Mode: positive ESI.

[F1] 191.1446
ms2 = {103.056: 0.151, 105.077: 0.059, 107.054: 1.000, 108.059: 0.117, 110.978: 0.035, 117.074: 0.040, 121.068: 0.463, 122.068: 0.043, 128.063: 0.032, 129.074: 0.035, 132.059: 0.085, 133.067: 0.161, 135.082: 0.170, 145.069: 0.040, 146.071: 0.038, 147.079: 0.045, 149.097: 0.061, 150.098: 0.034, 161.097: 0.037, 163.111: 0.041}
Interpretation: Neutral losses: C4H8 to 135.082. Fragments with one fitting formula: 103.056 C8H7+. RT 5.3 min.

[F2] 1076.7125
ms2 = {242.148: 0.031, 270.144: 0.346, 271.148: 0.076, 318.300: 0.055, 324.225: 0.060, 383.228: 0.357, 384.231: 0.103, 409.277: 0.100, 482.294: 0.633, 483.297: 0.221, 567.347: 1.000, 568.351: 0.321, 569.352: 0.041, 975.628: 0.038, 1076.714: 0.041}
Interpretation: Ion formula probably C53H94N11O12+. Estimated probability 0.54. RT 5.5 min.

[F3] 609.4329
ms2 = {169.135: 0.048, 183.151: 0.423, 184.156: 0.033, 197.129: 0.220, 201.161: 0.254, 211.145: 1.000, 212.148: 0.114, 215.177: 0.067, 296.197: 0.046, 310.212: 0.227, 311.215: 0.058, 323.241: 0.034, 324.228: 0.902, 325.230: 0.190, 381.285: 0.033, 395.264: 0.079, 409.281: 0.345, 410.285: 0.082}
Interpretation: Ion C31H57N6O6+, likely [M+H]+ of C31H56N6O6; structure open. Estimated probability 0.82. RT 5.8 min.
Structure candidates for C31H56N6O6 [M+H]+, most likely first: 13% CCC(C)C(NC(=O)C1CCCN1)C(=O)NC(CC(C)C)C(=O)NC(C)(C)C(=O)N1CCCC1C(=O)NC(CO)C(C)C; 87% not listed
Peak assignments: 395.264: C15H35N6O6+; 215.177: C11H23N2O2+; 211.145: C11H19N2O2+; 201.161: C10H21N2O2+; 197.129: C10H17N2O2+; 183.151: C10H19N2O+; 169.135: C9H17N2O+

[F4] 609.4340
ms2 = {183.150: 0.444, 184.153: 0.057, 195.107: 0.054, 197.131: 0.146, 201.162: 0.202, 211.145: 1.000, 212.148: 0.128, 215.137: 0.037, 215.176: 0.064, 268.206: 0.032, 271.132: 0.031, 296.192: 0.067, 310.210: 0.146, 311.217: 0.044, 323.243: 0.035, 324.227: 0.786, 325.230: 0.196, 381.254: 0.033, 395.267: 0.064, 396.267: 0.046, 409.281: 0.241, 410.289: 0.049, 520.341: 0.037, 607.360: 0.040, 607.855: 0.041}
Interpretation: Ion C31H57N6O6+, likely [M+H]+ of C31H56N6O6; structure open. Estimated probability 0.81. RT 5.7 min.
Structure candidates for C31H56N6O6 [M+H]+, most likely first: 12% CCC(C)C(NC(=O)C1CCCN1)C(=O)NC(CC(C)C)C(=O)NC(C)(C)C(=O)N1CCCC1C(=O)NC(CO)C(C)C; 88% not listed
Peak assignments: 410.289: C23H40NO5+; 395.267: C20H35N4O4+; 310.210: C11H28N5O5+; 215.176: C11H23N2O2+; 211.145: C11H19N2O2+; 201.162: C10H21N2O2+; 197.131: C10H17N2O2+; 183.150: C10H19N2O+

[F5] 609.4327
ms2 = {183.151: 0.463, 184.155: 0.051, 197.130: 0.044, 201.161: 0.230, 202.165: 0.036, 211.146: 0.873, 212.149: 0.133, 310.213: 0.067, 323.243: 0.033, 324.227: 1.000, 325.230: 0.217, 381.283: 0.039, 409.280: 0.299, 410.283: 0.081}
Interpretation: Ion C31H57N6O6+, likely [M+H]+ of C31H56N6O6; structure open. Estimated probability 0.82. RT 5.8 min.
Structure candidates for C31H56N6O6 [M+H]+, most likely first: 13% CCC(C)C(NC(=O)C1CCCN1)C(=O)NC(CC(C)C)C(=O)NC(C)(C)C(=O)N1CCCC1C(=O)NC(CO)C(C)C; 87% not listed
Peak assignments: 409.280: C16H37N6O6+; 324.227: C12H30N5O5+; 310.213: C16H28N3O3+; 211.146: C11H19N2O2+; 201.161: C10H21N2O2+; 197.130: C10H17N2O2+; 183.151: C10H19N2O+

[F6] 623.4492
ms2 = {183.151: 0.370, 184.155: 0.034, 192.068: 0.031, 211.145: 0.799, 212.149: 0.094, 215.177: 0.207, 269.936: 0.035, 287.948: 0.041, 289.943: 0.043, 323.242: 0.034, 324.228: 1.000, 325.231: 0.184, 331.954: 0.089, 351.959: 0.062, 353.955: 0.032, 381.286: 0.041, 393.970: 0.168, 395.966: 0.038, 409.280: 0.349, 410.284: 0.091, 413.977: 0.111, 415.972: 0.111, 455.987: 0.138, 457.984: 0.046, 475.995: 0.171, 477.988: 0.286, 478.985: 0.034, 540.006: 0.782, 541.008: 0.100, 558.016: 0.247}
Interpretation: [M+H]+ of C32H58N6O6; a weak lead is CCC(C)C(NC(=O)C1CCCN1)C(=O)NC(CC(C)C)C(=O)NC(C)(C)C(=O)N1CCCC1C(=O)NC(CO)CC(C)C or something close to it. Estimated probability 0.50. RT 5.9 min.
Structure candidates for C32H58N6O6 [M+H]+, most likely first: 20% CCC(C)C(NC(=O)C1CCCN1)C(=O)NC(CC(C)C)C(=O)NC(C)(C)C(=O)N1CCCC1C(=O)NC(CO)CC(C)C; 80% not listed
Peak assignments: 215.177: C11H23N2O2+; 211.145: C11H19N2O2+; 183.151: C10H19N2O+

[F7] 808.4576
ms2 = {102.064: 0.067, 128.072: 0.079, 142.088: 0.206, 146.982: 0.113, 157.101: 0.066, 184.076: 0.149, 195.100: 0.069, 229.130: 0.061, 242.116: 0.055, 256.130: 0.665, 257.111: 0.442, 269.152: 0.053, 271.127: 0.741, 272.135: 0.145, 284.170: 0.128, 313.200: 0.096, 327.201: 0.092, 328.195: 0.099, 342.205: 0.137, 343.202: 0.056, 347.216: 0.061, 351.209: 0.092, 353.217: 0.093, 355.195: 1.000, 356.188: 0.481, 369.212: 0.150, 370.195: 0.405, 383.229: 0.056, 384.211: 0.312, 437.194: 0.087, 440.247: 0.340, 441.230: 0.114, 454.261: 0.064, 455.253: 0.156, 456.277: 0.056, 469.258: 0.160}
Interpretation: Fragments with one fitting formula: 128.072 C6H10NO2+. RT 5.7 min.

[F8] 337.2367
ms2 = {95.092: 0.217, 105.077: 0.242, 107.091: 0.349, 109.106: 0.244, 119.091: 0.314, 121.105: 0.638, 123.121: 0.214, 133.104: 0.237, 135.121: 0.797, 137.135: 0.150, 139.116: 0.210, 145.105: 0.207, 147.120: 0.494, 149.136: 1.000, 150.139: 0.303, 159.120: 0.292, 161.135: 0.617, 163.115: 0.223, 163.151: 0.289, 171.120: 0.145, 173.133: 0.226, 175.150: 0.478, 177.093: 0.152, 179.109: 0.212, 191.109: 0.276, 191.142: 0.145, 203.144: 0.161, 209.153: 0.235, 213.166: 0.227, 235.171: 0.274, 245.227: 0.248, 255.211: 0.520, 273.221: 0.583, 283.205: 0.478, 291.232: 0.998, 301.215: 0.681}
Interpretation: The ion is C20H33O4+. A better scan would help confirm this. Some main peaks are unassigned, so the spectrum may be mixed. RT 5.5 min.

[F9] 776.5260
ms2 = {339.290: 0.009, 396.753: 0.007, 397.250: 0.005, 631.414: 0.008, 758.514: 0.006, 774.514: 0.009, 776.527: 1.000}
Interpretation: Ion formula probably C38H71N7NaO8+. Another ion of the same compound would help confirm this. Estimated probability 0.70. RT 6.0 min.
Peak assignments: 776.527: C38H71N7NaO8+ (precursor); 758.514: C38H69N7NaO7+

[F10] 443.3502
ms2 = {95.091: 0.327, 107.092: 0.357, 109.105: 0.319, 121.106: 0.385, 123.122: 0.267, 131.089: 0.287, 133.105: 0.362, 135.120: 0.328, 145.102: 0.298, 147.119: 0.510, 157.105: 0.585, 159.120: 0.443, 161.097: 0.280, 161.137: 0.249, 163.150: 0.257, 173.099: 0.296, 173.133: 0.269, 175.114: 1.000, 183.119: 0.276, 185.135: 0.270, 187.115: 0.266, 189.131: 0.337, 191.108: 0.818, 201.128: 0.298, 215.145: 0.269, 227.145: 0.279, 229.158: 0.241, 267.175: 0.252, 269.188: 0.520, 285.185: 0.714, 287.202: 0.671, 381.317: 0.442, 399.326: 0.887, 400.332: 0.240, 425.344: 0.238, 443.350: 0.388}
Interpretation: Neutral losses: H2O to 425.344. Fragments with one fitting formula: 173.133 C13H17+, 163.150 C12H19+, 145.102 C11H13+. RT 5.7 min.

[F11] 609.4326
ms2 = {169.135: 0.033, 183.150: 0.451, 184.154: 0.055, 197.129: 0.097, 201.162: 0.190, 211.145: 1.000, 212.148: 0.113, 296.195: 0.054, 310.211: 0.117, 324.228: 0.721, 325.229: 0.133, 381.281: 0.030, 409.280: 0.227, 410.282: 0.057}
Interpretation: Ion C31H57N6O6+, likely [M+H]+ of C31H56N6O6; structure open. Estimated probability 0.82. RT 5.8 min.
Structure candidates for C31H56N6O6 [M+H]+, most likely first: 13% CCC(C)C(NC(=O)C1CCCN1)C(=O)NC(CC(C)C)C(=O)NC(C)(C)C(=O)N1CCCC1C(=O)NC(CO)C(C)C; 87% not listed
Peak assignments: 409.280: C16H37N6O6+; 296.195: C10H26N5O5+; 211.145: C11H19N2O2+; 201.162: C10H21N2O2+; 197.129: C10H17N2O2+; 183.150: C10H19N2O+

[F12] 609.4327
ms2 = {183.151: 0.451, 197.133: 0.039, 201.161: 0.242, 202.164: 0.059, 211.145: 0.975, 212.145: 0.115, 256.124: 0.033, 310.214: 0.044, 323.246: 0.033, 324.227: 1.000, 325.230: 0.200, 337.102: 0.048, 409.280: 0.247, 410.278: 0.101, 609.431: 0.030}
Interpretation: Ion C31H57N6O6+, likely [M+H]+ of C31H56N6O6; structure open. Estimated probability 0.81. RT 5.6 min.
Structure candidates for C31H56N6O6 [M+H]+, most likely first: 13% CCC(C)C(NC(=O)C1CCCN1)C(=O)NC(CC(C)C)C(=O)NC(C)(C)C(=O)N1CCCC1C(=O)NC(CO)C(C)C; 87% not listed
Peak assignments: 609.431: C31H57N6O6+ (precursor); 410.278: C20H36N5O4+; 409.280: C16H37N6O6+; 310.214: C16H28N3O3+; 212.145: C15H18N+; 211.145: C11H19N2O2+; 201.161: C10H21N2O2+; 183.151: C10H19N2O+

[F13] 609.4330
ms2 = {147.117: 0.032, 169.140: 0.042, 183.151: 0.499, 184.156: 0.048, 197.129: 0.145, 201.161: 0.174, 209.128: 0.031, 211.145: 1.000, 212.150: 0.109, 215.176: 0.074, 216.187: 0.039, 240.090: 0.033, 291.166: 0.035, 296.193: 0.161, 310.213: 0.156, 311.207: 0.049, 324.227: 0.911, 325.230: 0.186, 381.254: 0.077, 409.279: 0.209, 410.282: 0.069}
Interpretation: Ion C31H57N6O6+, likely [M+H]+ of C31H56N6O6; structure open. Estimated probability 0.81. RT 5.7 min.
Structure candidates for C31H56N6O6 [M+H]+, most likely first: 12% CCC(C)C(NC(=O)C1CCCN1)C(=O)NC(CC(C)C)C(=O)NC(C)(C)C(=O)N1CCCC1C(=O)NC(CO)C(C)C; 88% not listed
Peak assignments: 409.279: C16H37N6O6+; 324.227: C12H30N5O5+; 296.193: C10H26N5O5+; 215.176: C11H23N2O2+; 211.145: C11H19N2O2+; 201.161: C10H21N2O2+; 197.129: C10H17N2O2+; 183.151: C10H19N2O+

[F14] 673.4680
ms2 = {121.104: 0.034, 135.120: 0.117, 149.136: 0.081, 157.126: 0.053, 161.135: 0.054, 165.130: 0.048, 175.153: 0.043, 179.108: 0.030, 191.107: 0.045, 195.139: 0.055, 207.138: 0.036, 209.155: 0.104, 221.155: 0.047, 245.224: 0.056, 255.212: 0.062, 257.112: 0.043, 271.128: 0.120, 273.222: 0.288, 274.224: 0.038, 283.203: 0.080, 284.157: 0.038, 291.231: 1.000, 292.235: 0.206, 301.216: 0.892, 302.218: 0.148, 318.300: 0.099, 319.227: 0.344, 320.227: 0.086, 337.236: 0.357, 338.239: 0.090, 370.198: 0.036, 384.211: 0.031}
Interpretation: Ion formula probably C40H65O8+. A better scan would help confirm this. RT 5.5 min.

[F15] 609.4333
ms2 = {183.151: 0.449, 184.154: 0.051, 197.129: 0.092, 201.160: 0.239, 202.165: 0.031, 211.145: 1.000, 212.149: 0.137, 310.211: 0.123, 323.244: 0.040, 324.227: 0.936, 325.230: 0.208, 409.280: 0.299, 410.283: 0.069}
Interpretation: Ion C31H57N6O6+, likely [M+H]+ of C31H56N6O6; structure open. Estimated probability 0.82. RT 5.7 min.
Structure candidates for C31H56N6O6 [M+H]+, most likely first: 13% CCC(C)C(NC(=O)C1CCCN1)C(=O)NC(CC(C)C)C(=O)NC(C)(C)C(=O)N1CCCC1C(=O)NC(CO)C(C)C; 87% not listed
Peak assignments: 409.280: C16H37N6O6+; 324.227: C12H30N5O5+; 310.211: C11H28N5O5+; 211.145: C11H19N2O2+; 201.160: C10H21N2O2+; 197.129: C10H17N2O2+; 183.151: C10H19N2O+

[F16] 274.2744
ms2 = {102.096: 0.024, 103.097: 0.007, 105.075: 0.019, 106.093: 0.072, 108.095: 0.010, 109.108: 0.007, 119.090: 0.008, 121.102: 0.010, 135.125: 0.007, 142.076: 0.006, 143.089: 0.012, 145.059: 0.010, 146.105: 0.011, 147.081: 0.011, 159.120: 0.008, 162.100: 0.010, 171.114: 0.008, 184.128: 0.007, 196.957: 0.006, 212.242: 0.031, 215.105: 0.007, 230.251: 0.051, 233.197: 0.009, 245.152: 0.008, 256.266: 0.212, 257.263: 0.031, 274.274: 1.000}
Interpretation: Ion C16H36NO2+, likely [M+H]+ of C16H35NO2; structure open. Estimated probability 0.87. RT 4.9 min.
Peak assignments: 274.274: C16H36NO2+ (precursor); 256.266: C16H34NO+; 121.102: C9H13+

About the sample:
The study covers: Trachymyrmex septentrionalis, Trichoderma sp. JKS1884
Mass spectrometer: maXis
Run details: material: fungus garden; time: day 4; treatment: Trichoderma sp. JKS1884; extract: dichloromethane:methanol 2:1
Project: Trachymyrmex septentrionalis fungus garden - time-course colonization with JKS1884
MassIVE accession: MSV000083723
